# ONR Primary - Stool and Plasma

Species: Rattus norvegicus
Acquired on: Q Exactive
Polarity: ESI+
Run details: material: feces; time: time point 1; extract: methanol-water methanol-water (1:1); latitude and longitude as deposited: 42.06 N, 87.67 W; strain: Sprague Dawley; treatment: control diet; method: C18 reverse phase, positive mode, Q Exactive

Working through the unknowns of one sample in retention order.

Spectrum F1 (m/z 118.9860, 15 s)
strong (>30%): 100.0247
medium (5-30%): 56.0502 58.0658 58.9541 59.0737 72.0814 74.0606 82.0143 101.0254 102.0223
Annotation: Unassigned.

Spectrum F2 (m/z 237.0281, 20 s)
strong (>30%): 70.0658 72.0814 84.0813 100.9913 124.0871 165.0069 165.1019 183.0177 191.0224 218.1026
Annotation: Mass differences fit CH2O2 to 191.0224. By mass alone: 84.0813 C5H10N+, 72.0814 C4H10N+, 70.0658 C4H8N+.

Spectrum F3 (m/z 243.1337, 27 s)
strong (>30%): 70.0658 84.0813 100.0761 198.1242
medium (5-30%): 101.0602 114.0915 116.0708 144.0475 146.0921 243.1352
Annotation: C11H19N2O4+; most likely C11H18N2O4 as [M+H]+. No structure assigned. Estimated probability 0.90.
Peak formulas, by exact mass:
- 70.0658: C4H8N+ loss of C7H11NO4
- 84.0813: C5H10N+ loss of C6H9NO4
- 100.0761: C5H10NO+ loss of C6H9NO3
- 101.0602: C5H9O2+ loss of C6H10N2O2
- 114.0915: C6H12NO+ loss of C5H7NO3
- 116.0708: C5H10NO2+ loss of C6H9NO2
- 243.1352: C11H19N2O4+ precursor
Ranked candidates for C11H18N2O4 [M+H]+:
- NCCCCC(=O)C(=O)N1CCCC1C(=O)O (in silico): 0.16
- something else: 0.84

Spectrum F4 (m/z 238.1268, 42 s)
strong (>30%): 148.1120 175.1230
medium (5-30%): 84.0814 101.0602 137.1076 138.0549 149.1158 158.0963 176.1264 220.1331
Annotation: Tentative composition C12H17N2O3+. The selected precursor is its M+1 isotope peak. Estimated probability 0.86.

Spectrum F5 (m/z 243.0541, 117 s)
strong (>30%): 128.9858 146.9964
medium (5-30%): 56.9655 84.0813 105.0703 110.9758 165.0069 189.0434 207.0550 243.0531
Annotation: Mass differences fit C6H6 to 165.0069. By mass alone: 105.0703 C8H9+, 84.0813 C5H10N+.

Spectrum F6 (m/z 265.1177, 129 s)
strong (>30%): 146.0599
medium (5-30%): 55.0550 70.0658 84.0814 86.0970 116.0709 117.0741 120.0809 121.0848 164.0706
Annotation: Tentative composition C13H17N2O4+. Estimated probability 0.85.
Peak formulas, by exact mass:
- 55.0550: C4H7+
- 70.0658: C4H8N+ loss of C9H9NO4
- 84.0814: C5H10N+ loss of C8H7NO4
- 86.0970: C5H12N+ loss of C8H5NO4
- 116.0709: C5H10NO2+ loss of C8H7NO2
- 120.0809: C8H10N+ loss of C5H7NO4
- 146.0599: C9H8NO+ loss of C4H9NO3
- 164.0706: C9H10NO2+ loss of C4H7NO2

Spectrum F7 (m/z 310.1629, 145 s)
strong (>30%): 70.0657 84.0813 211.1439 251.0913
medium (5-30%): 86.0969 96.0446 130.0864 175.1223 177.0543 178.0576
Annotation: Tentative composition C14H25NNaO5+. This ion alone may not settle the call.

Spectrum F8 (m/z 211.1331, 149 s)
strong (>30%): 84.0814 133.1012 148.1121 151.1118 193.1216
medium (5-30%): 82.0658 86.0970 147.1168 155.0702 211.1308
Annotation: Mass differences fit C4H8 to 155.0702, C2H4O2 to 151.1118, CH2O2 + H2O to 147.1168. By mass alone: 155.0702 C8H11O3+, 151.1118 C10H15O+, 148.1121 C10H14N+, 147.1168 C11H15+, 133.1012 C10H13+, 86.0970 C5H12N+.

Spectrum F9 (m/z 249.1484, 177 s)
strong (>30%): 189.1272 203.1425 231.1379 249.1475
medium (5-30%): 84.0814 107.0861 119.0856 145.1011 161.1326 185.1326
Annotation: Mass differences fit H2O to 231.1379, CH2O2 to 203.1425, C2H4O2 to 189.1272, CH2O2 + H2O to 185.1326. By mass alone: 161.1326 C12H17+, 145.1011 C11H13+, 119.0856 C9H11+, 107.0861 C8H11+, 84.0814 C5H10N+.

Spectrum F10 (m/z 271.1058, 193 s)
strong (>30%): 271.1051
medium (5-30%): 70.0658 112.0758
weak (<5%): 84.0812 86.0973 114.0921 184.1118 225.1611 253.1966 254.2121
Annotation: Tentative composition C13H16N2NaO3+. This ion alone may not settle the call. Estimated probability 0.76.
Peak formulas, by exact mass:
- 70.0658: C4H8N+
- 84.0812: C5H10N+ loss of C8H6NNaO3
- 86.0973: C5H12N+ loss of C8H4NNaO3
- 112.0758: C6H10NO+ loss of C7H6NNaO2
- 114.0921: C6H12NO+ loss of C7H4NNaO2
- 184.1118: C13H14N+ loss of H2NNaO3
- 271.1051: C13H16N2NaO3+ precursor

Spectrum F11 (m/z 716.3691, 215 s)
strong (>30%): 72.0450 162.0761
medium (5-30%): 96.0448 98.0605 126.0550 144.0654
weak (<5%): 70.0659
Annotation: By mass alone: 144.0654 C6H10NO3+, 126.0550 C6H8NO2+, 98.0605 C5H8NO+, 96.0448 C5H6NO+, 72.0450 C3H6NO+. Ranked ion formulas (unconfirmed): C44H50N3O6+ (score 0.12, explains 78%).

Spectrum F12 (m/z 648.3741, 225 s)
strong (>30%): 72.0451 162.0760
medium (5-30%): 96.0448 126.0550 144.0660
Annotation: By mass alone: 144.0660 C6H10NO3+, 126.0550 C6H8NO2+, 96.0448 C5H6NO+, 72.0451 C3H6NO+. Ranked ion formulas (unconfirmed): C35H54NO10+ (score 0.64, explains 85%).

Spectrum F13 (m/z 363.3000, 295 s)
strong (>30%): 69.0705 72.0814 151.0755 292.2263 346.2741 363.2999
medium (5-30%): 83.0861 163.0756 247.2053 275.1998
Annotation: C22H39N2O2+; most likely C22H38N2O2 as [M+H]+. No structure assigned. Estimated probability 0.80.
Peak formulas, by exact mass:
- 69.0705: C5H9+
- 72.0814: C4H10N+
- 83.0861: C6H11+
- 151.0755: C9H11O2+
- 163.0756: C10H11O2+
- 247.2053: C17H27O+ loss of C5H12N2O
- 346.2741: C22H36NO2+ loss of NH3
- 363.2999: C22H39N2O2+ precursor

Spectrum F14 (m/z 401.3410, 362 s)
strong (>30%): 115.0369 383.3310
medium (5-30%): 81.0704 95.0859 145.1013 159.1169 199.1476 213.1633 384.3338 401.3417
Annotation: [M+H-2H2O]+ of C27H48O4; best candidate, uncertain: 5beta-cholestane-3alpha,7alpha,12alpha,26-tetrol, CC(CO)CCCC(C)C1CCC2C3C(O)CC4CC(O)CCC4(C)C3CC(O)C12C. Likely class: Steroids and steroid derivatives. Estimated probability 0.55.
Peak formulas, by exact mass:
- 81.0704: C6H9+
- 95.0859: C7H11+
- 145.1013: C11H13+
- 159.1169: C12H15+
- 199.1476: C15H19+
- 213.1633: C16H21+ loss of C11H24O2
- 383.3310: C27H43O+ loss of H2O
- 401.3417: C27H45O2+ precursor
Ranked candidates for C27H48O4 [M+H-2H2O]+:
- 5beta-cholestane-3alpha,7alpha,12alpha,26-tetrol, CC(CO)CCCC(C)C1CCC2C3C(O)CC4CC(O)CCC4(C)C3CC(O)C12C: 0.55
- something else: 0.45

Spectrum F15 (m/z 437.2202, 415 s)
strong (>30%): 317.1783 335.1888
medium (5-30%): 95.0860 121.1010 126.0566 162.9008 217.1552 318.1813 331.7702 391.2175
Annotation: By mass alone: 121.1010 C9H13+, 95.0860 C7H11+.

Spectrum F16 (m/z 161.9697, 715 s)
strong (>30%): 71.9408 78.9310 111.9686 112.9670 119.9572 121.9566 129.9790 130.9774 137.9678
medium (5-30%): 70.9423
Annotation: Reads as inorganic or metal-containing ion. Estimated probability 0.80.

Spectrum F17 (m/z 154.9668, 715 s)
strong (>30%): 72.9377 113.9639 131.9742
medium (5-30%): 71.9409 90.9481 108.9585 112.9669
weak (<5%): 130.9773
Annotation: Reads as inorganic or metal-containing ion. Estimated probability 0.80.
